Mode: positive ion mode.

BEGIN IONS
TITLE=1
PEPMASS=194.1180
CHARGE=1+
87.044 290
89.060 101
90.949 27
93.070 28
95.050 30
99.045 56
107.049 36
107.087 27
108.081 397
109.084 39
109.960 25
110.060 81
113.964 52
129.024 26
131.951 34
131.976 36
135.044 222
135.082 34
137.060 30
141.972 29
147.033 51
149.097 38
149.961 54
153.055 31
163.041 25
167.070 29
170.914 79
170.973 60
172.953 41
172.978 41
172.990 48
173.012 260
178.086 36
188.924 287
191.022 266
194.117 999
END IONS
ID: Ion formula C11H16NO2+; adduct and structure open. A better scan would help confirm this. Eluted at 0.5 min.

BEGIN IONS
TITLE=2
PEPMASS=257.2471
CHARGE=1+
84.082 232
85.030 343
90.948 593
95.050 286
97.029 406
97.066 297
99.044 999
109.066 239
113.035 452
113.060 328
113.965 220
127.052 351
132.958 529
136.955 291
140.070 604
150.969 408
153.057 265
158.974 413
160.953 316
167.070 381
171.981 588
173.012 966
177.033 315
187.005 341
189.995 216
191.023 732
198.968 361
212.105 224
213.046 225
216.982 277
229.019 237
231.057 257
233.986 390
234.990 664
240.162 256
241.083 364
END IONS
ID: Likely inorganic or metal-containing ion. A better scan would help confirm this. Eluted at 0.5 min.

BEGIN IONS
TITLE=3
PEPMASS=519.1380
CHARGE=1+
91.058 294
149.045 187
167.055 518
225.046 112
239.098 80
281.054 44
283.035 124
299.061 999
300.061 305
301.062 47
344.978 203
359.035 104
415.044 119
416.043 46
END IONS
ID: Likely siloxane background ion. Eluted at 0.5 min.

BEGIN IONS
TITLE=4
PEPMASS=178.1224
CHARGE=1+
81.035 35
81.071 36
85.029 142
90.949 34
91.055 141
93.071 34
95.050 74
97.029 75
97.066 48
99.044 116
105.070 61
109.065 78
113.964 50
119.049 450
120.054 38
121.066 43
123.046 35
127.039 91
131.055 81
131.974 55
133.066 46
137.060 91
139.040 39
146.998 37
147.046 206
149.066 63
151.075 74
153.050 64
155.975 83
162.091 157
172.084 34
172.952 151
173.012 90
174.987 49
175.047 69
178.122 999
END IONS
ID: Likely formula C11H15NO ([M+H]+, ion C11H16NO+). Eluted at 0.5 min.

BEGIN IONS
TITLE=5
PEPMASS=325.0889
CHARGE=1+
85.029 53 C4H5O2+
104.107 78
150.066 41
176.082 32
184.073 100 C9H12O4+•
192.076 767
193.080 177
194.055 35
194.093 65
325.089 999 C13H18NaO8+ precursor
END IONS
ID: Ion formula probably C13H18NaO8+. Eluted at 0.5 min.

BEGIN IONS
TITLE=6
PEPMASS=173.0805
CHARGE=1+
81.070 282 C6H9+
83.050 258 C5H7O+
85.029 141 C4H5O2+
85.065 183 C5H9O+
90.948 156
93.071 146
95.049 318 C6H7O+
97.029 152 C5H5O2+
97.065 547 C6H9O+
99.044 387 C5H7O2+
99.081 416 C6H11O+
101.060 208 C5H9O2+
109.065 317 C7H9O+
111.044 126 C6H7O2+
111.081 710 C7H11O+
113.060 222 C6H9O2+
113.964 126
115.075 578 C6H11O2+
116.071 126
123.945 139
127.076 463 C7H11O2+
128.034 277
128.107 999
128.951 222
129.055 265 C6H9O3+
129.091 162 C7H13O2+
132.958 160
137.060 119 C8H9O2+
139.075 621
146.961 265
147.033 259
148.977 321
149.961 112
155.070 275 C8H11O3+
157.086 347
173.082 336 C8H13O4+ precursor
END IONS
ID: Ion formula C8H13O4+; adduct and structure open. A better scan would help confirm this. Eluted at 0.5 min.

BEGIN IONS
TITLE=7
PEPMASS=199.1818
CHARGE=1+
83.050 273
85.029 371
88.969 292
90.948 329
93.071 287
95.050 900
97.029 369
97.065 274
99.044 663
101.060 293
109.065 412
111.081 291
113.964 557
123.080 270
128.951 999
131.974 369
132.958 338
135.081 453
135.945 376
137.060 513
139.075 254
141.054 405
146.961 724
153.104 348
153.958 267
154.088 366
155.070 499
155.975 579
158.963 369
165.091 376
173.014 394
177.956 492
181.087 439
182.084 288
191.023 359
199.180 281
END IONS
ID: Likely inorganic or metal-containing ion. A better scan would help confirm this. Eluted at 0.5 min.

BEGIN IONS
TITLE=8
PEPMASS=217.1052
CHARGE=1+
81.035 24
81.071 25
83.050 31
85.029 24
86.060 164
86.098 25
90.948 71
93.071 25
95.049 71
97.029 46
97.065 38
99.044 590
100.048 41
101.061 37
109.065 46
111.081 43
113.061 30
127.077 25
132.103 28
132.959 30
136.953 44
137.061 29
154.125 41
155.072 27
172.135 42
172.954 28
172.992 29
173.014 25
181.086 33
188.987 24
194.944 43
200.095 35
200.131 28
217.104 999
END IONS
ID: Fragments with one fitting formula: 109.065 C7H9O+, 86.060 C4H8NO+. No confident formula. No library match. Eluted at 0.5 min.

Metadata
Listed for the study as a whole: Homo sapiens, environmental samples
Mass spectrometer: Orbitrap (Q-Exactive)
Preparation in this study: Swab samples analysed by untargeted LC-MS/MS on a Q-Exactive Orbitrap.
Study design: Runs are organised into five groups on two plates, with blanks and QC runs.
This injection: material: swab
MassIVE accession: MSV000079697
